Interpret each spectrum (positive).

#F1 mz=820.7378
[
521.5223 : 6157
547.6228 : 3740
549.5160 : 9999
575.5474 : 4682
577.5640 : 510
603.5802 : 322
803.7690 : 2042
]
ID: Ion formula probably C51H98NO6+. A better scan would help confirm this. RT = 27.2 min

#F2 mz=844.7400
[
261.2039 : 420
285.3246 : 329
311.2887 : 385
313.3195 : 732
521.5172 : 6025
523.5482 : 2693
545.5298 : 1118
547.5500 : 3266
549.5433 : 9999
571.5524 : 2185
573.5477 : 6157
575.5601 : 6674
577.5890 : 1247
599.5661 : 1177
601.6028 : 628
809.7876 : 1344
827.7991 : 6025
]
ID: Ion formula probably C53H98NO6+. A better scan would help confirm this. RT = 27.2 min

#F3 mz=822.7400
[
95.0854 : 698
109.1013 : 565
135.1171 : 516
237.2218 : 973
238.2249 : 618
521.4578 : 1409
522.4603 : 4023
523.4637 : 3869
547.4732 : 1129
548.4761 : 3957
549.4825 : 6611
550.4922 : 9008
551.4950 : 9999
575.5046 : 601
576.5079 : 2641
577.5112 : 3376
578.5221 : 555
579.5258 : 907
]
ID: Fragments with one fitting formula: 135.1171 C10H15+, 109.1013 C8H13+, 95.0854 C7H11+. RT = 27.2 min

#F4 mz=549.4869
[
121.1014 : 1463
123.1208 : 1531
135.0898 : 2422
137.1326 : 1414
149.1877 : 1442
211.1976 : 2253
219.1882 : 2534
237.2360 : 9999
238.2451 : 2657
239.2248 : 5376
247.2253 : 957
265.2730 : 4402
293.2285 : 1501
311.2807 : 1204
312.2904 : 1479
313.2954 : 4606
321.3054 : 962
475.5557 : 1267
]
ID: Ion formula probably C35H65O4+. A better scan would help confirm this. Much of the strong signal is not assigned to this ion. RT = 27.2 min

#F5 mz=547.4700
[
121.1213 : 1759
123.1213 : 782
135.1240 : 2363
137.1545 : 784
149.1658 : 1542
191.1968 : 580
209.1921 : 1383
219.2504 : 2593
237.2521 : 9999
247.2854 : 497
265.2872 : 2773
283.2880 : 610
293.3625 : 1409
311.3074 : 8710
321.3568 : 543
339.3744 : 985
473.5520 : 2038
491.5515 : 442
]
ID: Ion formula C35H63O4+; adduct and structure open. A better scan would help confirm this. Much of the strong signal is not assigned to this ion. RT = 27.3 min

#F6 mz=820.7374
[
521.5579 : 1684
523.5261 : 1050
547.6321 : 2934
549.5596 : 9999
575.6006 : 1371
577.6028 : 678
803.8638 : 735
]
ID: Ion C51H98NO6+, likely [M+NH4]+ of C51H94O6; structure open. Likely class: Glycerolipids. A better scan would help confirm this. Confidence 0.92. RT = 27.4 min.
Peak formulas, by exact mass: 549.5596 C37H73O2+

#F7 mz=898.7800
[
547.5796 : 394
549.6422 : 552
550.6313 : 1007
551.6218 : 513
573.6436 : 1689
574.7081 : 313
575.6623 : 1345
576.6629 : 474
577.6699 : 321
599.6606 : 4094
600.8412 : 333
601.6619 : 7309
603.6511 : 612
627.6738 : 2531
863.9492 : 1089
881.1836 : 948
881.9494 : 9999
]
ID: Ion formula probably C57H104NO6+. A better scan would help confirm this. RT = 27.4 min

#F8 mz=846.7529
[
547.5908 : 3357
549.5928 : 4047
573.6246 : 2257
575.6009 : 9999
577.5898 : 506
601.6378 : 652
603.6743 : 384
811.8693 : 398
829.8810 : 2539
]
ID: Ion formula C53H100NO6+; adduct and structure open. A better scan would help confirm this. RT = 27.4 min

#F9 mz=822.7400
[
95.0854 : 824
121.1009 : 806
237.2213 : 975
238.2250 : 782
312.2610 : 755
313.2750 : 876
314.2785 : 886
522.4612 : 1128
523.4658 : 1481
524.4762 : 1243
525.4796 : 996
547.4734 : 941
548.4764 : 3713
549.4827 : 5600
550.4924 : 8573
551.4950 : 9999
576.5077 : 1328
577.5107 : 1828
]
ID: Fragments with one fitting formula: 121.1009 C9H13+, 95.0854 C7H11+. RT = 27.4 min

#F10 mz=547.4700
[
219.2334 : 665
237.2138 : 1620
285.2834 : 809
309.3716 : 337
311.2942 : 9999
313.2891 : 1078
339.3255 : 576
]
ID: Ion C35H63O4+, likely [M+H-H2O]+ of C35H64O5; structure open. A better scan would help confirm this. Confidence 0.86. RT = 27.4 min.
Peak formulas, by exact mass: 311.2942 C20H39O2+ | 313.2891 C23H37+ | 339.3255 C22H43O2+

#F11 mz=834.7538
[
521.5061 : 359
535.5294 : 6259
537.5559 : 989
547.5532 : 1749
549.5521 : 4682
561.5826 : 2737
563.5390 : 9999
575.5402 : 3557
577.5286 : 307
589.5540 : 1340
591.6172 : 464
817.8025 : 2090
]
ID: Ion formula C52H100NO6+; adduct and structure open. A better scan would help confirm this. Confidence 0.97. RT = 27.5 min.
Peak formulas, by exact mass: 563.5390 C37H71O3+ | 575.5402 C38H71O3+ | 589.5540 C39H73O3+

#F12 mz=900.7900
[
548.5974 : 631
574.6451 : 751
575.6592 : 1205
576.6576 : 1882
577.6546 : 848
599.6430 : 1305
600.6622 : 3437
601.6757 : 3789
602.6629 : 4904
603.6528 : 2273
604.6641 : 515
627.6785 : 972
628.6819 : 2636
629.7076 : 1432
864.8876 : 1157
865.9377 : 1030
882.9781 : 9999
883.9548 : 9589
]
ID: Ion formula probably C57H104NO6+. The selected precursor is its M+2 isotope peak. RT = 27.5 min

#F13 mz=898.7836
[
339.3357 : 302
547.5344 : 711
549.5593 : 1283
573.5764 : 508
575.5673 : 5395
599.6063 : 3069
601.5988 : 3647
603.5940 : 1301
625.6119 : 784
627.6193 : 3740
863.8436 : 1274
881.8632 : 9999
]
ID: Ion formula probably C57H104NO6+. A better scan would help confirm this. RT = 27.5 min

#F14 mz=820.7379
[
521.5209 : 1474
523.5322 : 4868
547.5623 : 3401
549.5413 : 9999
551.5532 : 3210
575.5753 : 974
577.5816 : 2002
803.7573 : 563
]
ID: Ion formula C51H98NO6+; adduct and structure open. A better scan would help confirm this. RT = 27.5 min

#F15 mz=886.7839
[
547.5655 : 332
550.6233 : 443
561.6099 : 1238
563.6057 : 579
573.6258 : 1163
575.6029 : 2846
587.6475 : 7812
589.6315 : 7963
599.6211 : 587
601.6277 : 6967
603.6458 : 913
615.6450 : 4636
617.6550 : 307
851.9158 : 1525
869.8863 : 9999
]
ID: Ion formula probably C56H104NO6+. Confidence 0.81. RT = 27.6 min.
Peak formulas, by exact mass: 587.6475 C42H83+ | 589.6315 C41H81O+ | 601.6277 C42H81O+ | 603.6458 C42H83O+ | 615.6450 C43H83O+

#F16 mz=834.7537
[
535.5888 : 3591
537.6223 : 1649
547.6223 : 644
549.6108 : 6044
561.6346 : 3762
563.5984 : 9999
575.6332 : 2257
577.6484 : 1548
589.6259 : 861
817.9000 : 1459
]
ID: Ion formula C52H100NO6+; adduct and structure open. A better scan would help confirm this. RT = 27.6 min

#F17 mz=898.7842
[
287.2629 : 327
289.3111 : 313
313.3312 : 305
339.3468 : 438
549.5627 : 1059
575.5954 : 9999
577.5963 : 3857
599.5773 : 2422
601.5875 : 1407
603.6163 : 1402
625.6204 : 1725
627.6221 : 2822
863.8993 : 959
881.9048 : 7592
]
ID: Ion formula probably C57H104NO6+. RT = 27.7 min

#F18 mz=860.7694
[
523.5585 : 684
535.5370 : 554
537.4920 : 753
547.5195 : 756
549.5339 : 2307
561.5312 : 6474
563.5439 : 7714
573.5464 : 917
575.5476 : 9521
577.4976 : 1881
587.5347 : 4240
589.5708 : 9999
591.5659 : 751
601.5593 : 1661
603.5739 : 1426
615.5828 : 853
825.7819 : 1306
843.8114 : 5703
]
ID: Ion formula probably C54H102NO6+. RT = 27.7 min

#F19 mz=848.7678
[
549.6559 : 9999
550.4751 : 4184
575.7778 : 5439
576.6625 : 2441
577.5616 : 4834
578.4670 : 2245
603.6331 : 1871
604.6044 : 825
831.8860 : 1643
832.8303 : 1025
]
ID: Ion formula probably C53H102NO6+. A better scan would help confirm this. RT = 27.7 min

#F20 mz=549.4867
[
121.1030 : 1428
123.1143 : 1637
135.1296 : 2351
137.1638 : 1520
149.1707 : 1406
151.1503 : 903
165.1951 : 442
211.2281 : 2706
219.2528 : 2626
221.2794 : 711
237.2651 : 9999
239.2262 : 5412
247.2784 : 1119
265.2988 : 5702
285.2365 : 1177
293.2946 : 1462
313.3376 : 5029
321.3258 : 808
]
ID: Ion formula C35H65O4+; adduct and structure open. A better scan would help confirm this. Much of the strong signal is not assigned to this ion. RT = 27.7 min

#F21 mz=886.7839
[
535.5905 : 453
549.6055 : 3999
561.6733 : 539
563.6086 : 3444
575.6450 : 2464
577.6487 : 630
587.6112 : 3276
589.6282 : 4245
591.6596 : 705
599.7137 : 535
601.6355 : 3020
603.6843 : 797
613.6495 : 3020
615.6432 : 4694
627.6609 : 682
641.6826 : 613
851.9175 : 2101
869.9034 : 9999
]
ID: Ion formula probably C56H104NO6+. RT = 27.7 min

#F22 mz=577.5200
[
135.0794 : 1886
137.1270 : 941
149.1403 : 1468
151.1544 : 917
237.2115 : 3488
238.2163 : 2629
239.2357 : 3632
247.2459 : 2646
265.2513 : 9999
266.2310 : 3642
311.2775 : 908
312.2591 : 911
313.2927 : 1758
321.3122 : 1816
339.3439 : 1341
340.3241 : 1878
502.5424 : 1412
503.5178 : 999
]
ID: Ion formula probably C37H69O4+. A better scan would help confirm this. RT = 27.8 min

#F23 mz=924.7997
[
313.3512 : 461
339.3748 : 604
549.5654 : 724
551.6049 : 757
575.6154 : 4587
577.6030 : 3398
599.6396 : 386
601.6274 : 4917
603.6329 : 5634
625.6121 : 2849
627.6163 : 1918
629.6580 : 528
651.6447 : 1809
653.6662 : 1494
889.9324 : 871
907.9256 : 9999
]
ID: Ion formula probably C59H106NO6+. Confidence 0.85. RT = 27.8 min.
Peak formulas, by exact mass: 575.6154 C40H79O+ | 601.6274 C42H81O+ | 625.6121 C40H81O4+ | 629.6580 C44H85O+ | 651.6447 C46H83O+

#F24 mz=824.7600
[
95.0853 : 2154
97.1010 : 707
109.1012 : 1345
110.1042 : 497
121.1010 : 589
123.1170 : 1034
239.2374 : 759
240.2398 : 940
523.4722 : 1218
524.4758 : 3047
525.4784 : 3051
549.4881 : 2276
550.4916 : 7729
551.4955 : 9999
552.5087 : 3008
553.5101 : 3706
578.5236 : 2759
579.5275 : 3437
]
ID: Fragments with one fitting formula: 123.1170 C9H15+, 121.1010 C9H13+, 109.1012 C8H13+, 97.1010 C7H13+, 95.0853 C7H11+. RT = 27.8 min

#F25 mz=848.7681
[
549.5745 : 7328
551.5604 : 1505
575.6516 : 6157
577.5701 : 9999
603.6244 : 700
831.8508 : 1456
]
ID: Ion formula C53H102NO6+; adduct and structure open. A better scan would help confirm this. RT = 27.8 min

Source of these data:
Organism: Homo sapiens
Instrument: LTQ Orbitrap Velos
This injection: extract: chloroform/methanol lipid phase (MPLEx); time: 48 h; method: lipidomics LC-MS/MS positive mode, LTQ Orbitrap Velos; treatment: mock infection (no virus); material: hepatocarcinoma cell line cells
Study: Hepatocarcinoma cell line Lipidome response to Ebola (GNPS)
Tags: omics, lipidomics, Ebola
